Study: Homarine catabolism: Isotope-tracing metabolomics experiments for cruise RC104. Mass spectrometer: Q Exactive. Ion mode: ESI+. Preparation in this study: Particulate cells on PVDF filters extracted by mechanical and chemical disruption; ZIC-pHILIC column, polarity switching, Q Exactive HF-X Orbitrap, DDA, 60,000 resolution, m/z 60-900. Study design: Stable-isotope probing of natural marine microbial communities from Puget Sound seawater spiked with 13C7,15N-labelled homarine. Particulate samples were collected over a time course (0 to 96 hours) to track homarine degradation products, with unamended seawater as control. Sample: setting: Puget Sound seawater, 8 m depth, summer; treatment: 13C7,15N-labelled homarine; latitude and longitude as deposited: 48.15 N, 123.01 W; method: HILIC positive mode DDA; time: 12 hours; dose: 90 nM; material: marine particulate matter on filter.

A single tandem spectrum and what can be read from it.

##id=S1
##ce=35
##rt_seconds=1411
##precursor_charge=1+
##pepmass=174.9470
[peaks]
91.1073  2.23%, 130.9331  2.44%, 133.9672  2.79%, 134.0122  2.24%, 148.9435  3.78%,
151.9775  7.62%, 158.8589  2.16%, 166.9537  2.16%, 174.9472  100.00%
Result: Likely inorganic or metal-containing ion.
